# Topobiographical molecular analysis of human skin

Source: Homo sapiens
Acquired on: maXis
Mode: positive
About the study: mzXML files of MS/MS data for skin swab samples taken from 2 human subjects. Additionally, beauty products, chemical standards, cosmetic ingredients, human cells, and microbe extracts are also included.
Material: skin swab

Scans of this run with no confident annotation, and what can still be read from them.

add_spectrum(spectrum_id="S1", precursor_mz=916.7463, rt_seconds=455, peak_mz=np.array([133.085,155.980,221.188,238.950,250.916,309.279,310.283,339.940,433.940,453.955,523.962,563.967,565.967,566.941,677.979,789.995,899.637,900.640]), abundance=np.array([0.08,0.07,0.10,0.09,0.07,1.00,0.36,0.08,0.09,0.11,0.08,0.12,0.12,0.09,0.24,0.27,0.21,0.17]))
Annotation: Tentative composition C59H98NO6+.
Fragment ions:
  309.279 C20H37O2+
  221.188 C15H25O+

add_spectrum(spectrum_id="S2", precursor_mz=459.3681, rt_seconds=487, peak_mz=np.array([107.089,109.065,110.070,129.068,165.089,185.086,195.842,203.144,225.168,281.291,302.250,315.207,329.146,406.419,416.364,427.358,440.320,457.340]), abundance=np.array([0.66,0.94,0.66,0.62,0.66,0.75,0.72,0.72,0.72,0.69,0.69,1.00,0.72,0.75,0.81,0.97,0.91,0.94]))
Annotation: Tentative composition C26H51O6+. This ion alone may not settle the call.

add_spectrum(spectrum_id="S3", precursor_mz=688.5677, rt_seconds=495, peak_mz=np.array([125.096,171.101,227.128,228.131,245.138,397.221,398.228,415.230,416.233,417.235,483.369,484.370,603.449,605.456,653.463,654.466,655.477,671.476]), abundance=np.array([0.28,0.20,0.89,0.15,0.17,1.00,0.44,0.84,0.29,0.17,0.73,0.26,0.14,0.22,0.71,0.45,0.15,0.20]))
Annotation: Ion C39H78NO8+, likely [M+NH4]+ of C39H74O8; structure open. Some main peaks are unassigned, so the spectrum may be mixed.

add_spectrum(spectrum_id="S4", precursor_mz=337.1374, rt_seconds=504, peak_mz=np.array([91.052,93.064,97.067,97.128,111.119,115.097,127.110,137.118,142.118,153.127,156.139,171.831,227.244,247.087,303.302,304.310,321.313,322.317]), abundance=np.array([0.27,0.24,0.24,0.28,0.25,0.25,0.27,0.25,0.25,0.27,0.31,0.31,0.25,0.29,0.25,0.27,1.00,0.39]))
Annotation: Tentative composition C19H22NaO4+. This ion alone may not settle the call.

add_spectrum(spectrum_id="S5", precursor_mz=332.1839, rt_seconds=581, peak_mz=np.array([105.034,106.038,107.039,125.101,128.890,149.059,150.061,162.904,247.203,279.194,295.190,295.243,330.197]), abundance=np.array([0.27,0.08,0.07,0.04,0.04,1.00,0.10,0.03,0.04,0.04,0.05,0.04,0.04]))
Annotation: Tentative composition C19H26NO4+. A better scan would help confirm this. Confidence 0.72.
Fragment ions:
  149.059 C9H9O2+
  105.034 C7H5O+
